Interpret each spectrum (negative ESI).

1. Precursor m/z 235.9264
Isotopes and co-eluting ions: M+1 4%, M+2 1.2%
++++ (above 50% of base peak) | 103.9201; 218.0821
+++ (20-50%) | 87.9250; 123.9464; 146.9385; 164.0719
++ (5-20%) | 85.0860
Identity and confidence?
Likely inorganic or metal-containing ion. Confidence 0.80. Retention 6.0 min. Energy setting: 30.

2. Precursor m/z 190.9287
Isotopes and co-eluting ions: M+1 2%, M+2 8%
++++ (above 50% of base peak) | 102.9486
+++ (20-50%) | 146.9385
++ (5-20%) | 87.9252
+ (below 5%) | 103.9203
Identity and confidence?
Likely inorganic or metal-containing ion. Confidence 0.80. Retention 6.1 min. Energy setting: 30.

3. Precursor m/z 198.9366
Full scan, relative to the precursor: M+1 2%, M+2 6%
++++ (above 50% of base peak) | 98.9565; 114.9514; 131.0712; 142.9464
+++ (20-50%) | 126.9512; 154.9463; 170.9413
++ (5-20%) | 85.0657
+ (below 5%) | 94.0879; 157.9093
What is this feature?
Likely inorganic or metal-containing ion. Confidence 0.80. Retention 6.1 min. Energy setting: 30.

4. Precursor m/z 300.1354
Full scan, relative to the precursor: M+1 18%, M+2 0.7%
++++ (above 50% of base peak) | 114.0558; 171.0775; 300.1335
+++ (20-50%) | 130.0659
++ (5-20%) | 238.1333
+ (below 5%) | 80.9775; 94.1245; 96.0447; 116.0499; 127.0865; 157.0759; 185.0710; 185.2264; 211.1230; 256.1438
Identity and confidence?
Likely trp-pro, NC(Cc1c[nH]c2ccccc12)C(=O)N1CCCC1C(=O)O or a close isomer (C16H19N3O3, [M-H]-). Confidence 0.87. Retention 6.1 min. Energy setting: 30.
Chance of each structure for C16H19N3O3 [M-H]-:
- trp-pro, NC(Cc1c[nH]c2ccccc12)C(=O)N1CCCC1C(=O)O (87%)
- none of these (13%)

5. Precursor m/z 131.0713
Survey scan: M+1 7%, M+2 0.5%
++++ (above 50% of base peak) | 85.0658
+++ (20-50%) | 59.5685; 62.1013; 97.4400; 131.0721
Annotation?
Composition C6H11O3-; not identified further. A better scan would help confirm this. Retention 6.1 min. Energy setting: 30.

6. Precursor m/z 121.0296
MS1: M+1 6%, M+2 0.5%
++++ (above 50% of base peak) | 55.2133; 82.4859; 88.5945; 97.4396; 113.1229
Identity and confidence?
Best ion formula, uncertain: C7H5O2-. Possibly formed in the source. Some main peaks are unassigned, so the spectrum may be mixed. Retention 6.2 min. Energy setting: 30.

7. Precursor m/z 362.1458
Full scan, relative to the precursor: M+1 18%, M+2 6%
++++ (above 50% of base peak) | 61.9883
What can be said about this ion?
Best ion formula, uncertain: C15H24NO9-. Confidence 0.62. Retention 6.2 min. Energy setting: 30.

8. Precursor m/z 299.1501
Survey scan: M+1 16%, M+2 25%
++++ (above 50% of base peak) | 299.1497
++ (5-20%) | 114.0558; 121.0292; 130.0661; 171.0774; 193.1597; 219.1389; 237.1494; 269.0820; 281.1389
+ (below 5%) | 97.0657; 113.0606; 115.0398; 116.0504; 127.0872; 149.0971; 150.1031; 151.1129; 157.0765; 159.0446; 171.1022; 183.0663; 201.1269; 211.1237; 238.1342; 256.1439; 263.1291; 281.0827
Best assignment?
Ion C15H23O6-, likely [M-H]- of C15H24O6; structure open. Confidence 0.74. Retention 6.2 min. Energy setting: 30.

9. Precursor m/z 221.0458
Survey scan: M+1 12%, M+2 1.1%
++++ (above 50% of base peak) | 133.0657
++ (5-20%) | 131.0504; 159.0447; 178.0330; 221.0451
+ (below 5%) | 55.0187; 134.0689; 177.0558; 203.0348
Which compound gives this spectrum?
[M-H]- of C11H10O5, probably 2-Succinylbenzoate, O=C(O)CCC(=O)c1ccccc1C(=O)O. Likely class: Organooxygen compounds. Confidence 0.74. Retention 6.2 min. Energy setting: 30.
Chance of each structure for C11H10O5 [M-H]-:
- 2-Succinylbenzoate, O=C(O)CCC(=O)c1ccccc1C(=O)O (74%)
- none of these (26%)

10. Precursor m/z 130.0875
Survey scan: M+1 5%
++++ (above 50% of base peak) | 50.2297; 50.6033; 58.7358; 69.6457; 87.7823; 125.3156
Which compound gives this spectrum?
Composition C6H12NO2-; not identified further. A better scan would help confirm this. Some main peaks are unassigned, so the spectrum may be mixed. Retention 6.3 min. Energy setting: 30.

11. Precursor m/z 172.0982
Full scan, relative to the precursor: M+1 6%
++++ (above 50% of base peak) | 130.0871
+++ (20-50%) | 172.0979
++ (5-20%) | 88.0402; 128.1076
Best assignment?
Tentatively N-acetyl-l-leucine, CC(=O)NC(CC(C)C)C(=O)O or a related isomer (C8H15NO3, [M-H]-). Likely class: Carboxylic acids and derivatives. Confidence 0.52. Retention 6.4 min. Energy setting: 30.
Chance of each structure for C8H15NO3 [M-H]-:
- N-acetyl-l-leucine, CC(=O)NC(CC(C)C)C(=O)O (52%)
- N-Acetyl-allo-isoleucine, CCC(C)C(NC(C)=O)C(=O)O (19%)
- none of these (29%)

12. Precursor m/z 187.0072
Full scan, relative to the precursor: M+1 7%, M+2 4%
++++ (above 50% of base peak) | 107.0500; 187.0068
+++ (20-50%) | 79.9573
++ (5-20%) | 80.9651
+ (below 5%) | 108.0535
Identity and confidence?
[M-H]- of C7H8O4S, probably p-Cresol sulfate, Cc1ccc(OS(=O)(=O)O)cc1. Likely class: Organic sulfuric acids and derivatives. Confidence 0.74. Retention 6.4 min. Energy setting: 30.
Chance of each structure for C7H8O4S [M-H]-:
- p-Cresol sulfate, Cc1ccc(OS(=O)(=O)O)cc1 (74%)
- o-cresol sulfate, Cc1ccccc1OS(=O)(=O)O (5%)
- none of these (21%)

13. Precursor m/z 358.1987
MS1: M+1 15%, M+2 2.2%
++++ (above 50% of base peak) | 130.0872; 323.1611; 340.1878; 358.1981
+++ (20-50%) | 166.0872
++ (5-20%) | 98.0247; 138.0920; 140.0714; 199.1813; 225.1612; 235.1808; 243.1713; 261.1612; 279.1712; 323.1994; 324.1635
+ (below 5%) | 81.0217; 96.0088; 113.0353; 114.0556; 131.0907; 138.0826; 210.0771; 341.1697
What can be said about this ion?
Tentatively Asp-Ile-Leu, CCC(C)C(NC(=O)C(N)CC(=O)O)C(=O)NC(CC(C)C)C(=O)O or a related isomer (C16H29N3O6, [M-H]-). Likely class: Polypeptides. Confidence 0.51. Retention 6.5 min. Energy setting: 30.
Chance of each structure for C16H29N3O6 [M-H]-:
- Asp-Ile-Leu, CCC(C)C(NC(=O)C(N)CC(=O)O)C(=O)NC(CC(C)C)C(=O)O (8%)
- Asp-Ile-Ile, CCC(C)C(NC(=O)C(NC(=O)C(N)CC(=O)O)C(C)CC)C(=O)O (6%)
- Asp-Leu-Ile, CCC(C)C(NC(=O)C(CC(C)C)NC(=O)C(N)CC(=O)O)C(=O)O (6%)
- none of these (80%)

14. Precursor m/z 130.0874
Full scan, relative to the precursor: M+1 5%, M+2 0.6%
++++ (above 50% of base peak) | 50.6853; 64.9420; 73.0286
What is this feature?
Composition C6H12NO2-; not identified further. A better scan would help confirm this. Some main peaks are unassigned, so the spectrum may be mixed. Retention 6.5 min. Energy setting: 30.

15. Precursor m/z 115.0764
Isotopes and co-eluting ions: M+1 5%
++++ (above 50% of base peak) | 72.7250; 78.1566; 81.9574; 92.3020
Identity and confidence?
Best ion formula, uncertain: C6H11O2-. Possibly formed in the source. Some main peaks are unassigned, so the spectrum may be mixed. Retention 6.5 min. Energy setting: 30.

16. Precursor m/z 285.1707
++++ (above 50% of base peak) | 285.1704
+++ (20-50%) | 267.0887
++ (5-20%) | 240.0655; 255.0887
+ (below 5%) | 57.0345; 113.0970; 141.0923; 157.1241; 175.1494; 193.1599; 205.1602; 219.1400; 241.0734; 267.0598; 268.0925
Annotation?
Composition C15H25O5-; not identified further. A better scan would help confirm this. The spectrum may be mixed. Retention 6.6 min. Energy setting: 30.

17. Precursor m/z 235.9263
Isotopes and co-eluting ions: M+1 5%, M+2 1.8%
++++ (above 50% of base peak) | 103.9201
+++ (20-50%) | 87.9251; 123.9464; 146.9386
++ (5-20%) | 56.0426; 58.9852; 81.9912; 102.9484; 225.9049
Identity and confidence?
Likely inorganic or metal-containing ion. Confidence 0.80. Retention 6.6 min. Energy setting: 30.

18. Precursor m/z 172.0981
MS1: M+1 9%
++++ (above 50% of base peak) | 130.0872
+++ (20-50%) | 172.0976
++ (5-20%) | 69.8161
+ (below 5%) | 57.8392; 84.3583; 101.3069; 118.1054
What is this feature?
Ion C8H14NO3-, likely [M-H]- of C8H15NO3; structure open. Likely class: Carboxylic acids and derivatives. A better scan would help confirm this. Confidence 0.93. Retention 6.6 min. Energy setting: 30.
Chance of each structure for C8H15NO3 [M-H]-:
- N-acetyl-l-leucine, CC(=O)NC(CC(C)C)C(=O)O (47%)
- N-Acetyl-allo-isoleucine, CCC(C)C(NC(C)=O)C(=O)O (17%)
- none of these (36%)

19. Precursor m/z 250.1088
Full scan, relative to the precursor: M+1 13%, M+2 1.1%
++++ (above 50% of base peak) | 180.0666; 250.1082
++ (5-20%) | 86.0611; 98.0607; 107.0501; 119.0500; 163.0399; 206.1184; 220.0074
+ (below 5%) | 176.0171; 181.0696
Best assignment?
[M-H]- of C13H17NO4; best candidate, uncertain: Tyr-C4:0, CCCC(=O)NC(Cc1ccc(O)cc1)C(=O)O. Confidence 0.68. Retention 6.7 min. Energy setting: 30.
Chance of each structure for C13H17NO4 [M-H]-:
- Tyr-C4:0, CCCC(=O)NC(Cc1ccc(O)cc1)C(=O)O (68%)
- CC(C)C(=O)NC(Cc1ccc(O)cc1)C(=O)O (8%)
- none of these (24%)

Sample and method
Mass spectrometer: Thermo Scientific Q Exactive Plus
Accession: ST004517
